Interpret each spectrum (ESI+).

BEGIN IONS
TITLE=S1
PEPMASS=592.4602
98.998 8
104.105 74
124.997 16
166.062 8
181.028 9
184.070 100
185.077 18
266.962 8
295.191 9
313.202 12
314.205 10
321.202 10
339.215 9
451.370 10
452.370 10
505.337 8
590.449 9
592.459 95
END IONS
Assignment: No confident formula. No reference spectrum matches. It comes off at 9.2 min.

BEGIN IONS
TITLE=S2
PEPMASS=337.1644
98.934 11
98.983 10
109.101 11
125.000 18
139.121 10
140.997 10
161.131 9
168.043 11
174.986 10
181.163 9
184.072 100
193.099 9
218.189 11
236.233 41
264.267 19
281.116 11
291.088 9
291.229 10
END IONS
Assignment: By mass alone: 109.101 C8H13+. No confident formula. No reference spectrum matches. It comes off at 9.9 min.

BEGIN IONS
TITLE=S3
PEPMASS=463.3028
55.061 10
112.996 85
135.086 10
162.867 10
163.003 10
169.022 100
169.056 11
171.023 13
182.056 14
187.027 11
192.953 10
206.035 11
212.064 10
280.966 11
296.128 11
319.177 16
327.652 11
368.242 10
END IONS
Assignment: No confident formula. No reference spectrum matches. It comes off at 9.0 min.

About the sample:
Source: Homo sapiens
Instrument: maXis
Material: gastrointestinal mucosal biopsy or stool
Method: organic extract, maXis
Title: Human dataset
Repository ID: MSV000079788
